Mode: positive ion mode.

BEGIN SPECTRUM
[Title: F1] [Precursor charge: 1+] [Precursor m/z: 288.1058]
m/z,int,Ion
70.0654,0.131,C4H8N+
72.0811,0.112,C4H10N+
84.0810,0.175,C5H10N+
100.0757,0.988,C5H10NO+
101.0790,0.072,
126.0550,0.141,C6H8NO2+
168.0654,0.157,C8H10NO3+
171.1491,0.732,
172.1530,0.105,
288.1058,1.000,C10H19NNaO7+ precursor
END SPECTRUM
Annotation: Ion formula probably C10H19NNaO7+. This ion alone may not settle the call. Confidence 0.71. Eluted at 0.3 min.

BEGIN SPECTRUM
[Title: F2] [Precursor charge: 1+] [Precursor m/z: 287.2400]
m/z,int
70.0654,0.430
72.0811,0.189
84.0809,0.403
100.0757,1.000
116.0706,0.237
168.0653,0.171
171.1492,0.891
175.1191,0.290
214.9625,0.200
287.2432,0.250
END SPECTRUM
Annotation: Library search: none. Formula: undetermined. Small ions: 84.0809 C5H10N+, 72.0811 C4H10N+, 70.0654 C4H8N+. Eluted at 0.3 min.

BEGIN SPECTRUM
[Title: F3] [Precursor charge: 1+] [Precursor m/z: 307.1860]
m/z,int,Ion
60.0812,0.103,C3H10N+
84.0809,0.224,C5H10N+
85.0284,0.041,C4H5O2+
100.0756,0.197,C5H10NO+
111.0440,0.041,C6H7O2+
122.0713,0.043,
130.0861,0.062,C6H12NO2+
132.0841,0.212,
164.0820,0.046,
307.1860,1.000,C13H27N2O6+ precursor
END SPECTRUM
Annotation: Ion formula probably C13H27N2O6+. Confidence 0.53. Eluted at 0.4 min.

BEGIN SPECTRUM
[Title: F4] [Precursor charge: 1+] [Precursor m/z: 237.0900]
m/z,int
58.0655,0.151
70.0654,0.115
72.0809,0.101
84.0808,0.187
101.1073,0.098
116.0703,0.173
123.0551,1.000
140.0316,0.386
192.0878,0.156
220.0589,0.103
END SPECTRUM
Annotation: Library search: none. Formula: undetermined. Small ions: 116.0703 C5H10NO2+, 101.1073 C5H13N2+, 84.0808 C5H10N+, 72.0809 C4H10N+, 70.0654 C4H8N+, 58.0655 C3H8N+. Eluted at 0.4 min.

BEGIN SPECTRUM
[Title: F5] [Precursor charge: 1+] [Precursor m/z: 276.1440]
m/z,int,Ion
59.0496,0.559,C3H7O+
69.0341,0.169,C4H5O+
74.0604,0.142,
89.0598,0.670,C4H9O2+
100.0761,0.141,
142.0862,0.280,
202.1072,0.905,C9H16NO4+
230.1752,0.383,
266.0346,0.179,
276.1444,1.000,C12H22NO6+ precursor
END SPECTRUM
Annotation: Ion formula probably C12H22NO6+. This spectrum alone may not be enough to confirm it. Confidence 0.74. Eluted at 2.3 min.

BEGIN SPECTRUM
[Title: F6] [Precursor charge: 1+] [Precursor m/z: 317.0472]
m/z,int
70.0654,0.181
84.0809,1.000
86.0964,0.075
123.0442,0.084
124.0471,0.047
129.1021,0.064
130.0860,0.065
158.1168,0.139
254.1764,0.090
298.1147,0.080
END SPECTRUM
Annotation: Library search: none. Formula: undetermined. Small ions: 123.0442 C7H7O2+, 86.0964 C5H12N+, 84.0809 C5H10N+, 70.0654 C4H8N+. Eluted at 2.4 min.

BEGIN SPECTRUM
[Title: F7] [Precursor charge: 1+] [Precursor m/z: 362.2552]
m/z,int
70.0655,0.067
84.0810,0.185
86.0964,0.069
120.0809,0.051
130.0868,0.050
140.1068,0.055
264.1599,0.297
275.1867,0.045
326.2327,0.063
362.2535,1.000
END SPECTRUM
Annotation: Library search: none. Formula: undetermined. Small ions: 140.1068 C8H14NO+, 130.0868 C6H12NO2+, 120.0809 C8H10N+, 86.0964 C5H12N+, 84.0810 C5H10N+, 70.0655 C4H8N+. Eluted at 2.5 min.

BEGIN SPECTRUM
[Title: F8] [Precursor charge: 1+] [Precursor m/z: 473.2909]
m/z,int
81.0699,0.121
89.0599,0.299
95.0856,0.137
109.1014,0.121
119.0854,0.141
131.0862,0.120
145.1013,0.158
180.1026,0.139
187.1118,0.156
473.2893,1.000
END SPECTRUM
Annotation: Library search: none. Formula candidates: C29H37N4O2+ (score 0.10, explains 100%). Small ions: 145.1013 C11H13+, 131.0862 C10H11+, 119.0854 C9H11+, 109.1014 C8H13+, 95.0856 C7H11+, 89.0599 C4H9O2+, 81.0699 C6H9+. Eluted at 3.9 min.

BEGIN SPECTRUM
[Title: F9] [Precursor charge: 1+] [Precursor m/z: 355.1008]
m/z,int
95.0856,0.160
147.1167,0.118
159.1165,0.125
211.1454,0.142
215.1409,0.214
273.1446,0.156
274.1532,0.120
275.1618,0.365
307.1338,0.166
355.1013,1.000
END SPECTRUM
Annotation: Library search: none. Formula: undetermined. Small ions: 159.1165 C12H15+, 147.1167 C11H15+, 95.0856 C7H11+. Eluted at 3.9 min.

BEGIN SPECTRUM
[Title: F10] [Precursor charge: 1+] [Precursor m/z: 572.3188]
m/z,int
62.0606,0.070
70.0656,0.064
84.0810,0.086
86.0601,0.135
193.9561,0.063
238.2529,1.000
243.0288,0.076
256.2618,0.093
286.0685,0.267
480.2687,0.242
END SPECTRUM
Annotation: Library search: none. Formula: undetermined. Small ions: 86.0601 C4H8NO+, 84.0810 C5H10N+, 70.0656 C4H8N+, 62.0606 C2H8NO+. Eluted at 5.7 min.

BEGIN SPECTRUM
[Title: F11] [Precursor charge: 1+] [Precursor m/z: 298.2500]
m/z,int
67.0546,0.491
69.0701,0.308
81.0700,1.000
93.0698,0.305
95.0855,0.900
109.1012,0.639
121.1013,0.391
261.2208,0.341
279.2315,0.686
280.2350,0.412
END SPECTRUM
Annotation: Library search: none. Formula: undetermined. Small ions: 121.1013 C9H13+, 109.1012 C8H13+, 95.0855 C7H11+, 93.0698 C7H9+, 81.0700 C6H9+, 69.0701 C5H9+, 67.0546 C5H7+. Eluted at 6.2 min.

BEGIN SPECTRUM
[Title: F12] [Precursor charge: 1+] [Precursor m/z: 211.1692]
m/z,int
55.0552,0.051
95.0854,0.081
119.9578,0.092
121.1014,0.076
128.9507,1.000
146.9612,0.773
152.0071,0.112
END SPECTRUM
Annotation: Composition C13H23O2+; not identified further. This scan alone may not settle the call. Some main peaks are unassigned, so the spectrum may be mixed. Eluted at 7.5 min.

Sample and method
Species: Mus musculus
Instrument: Q Exactive
Extract: methanol-water (1:1)
Time: necropsy
Strain: C57BL/6N
Method: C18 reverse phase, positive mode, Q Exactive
Sleep: ad libitum
Treatment: MV
Latitude and longitude as deposited: 42.06 N, 87.67 W
Material: stool
Study: ONR Primary - Stool
MassIVE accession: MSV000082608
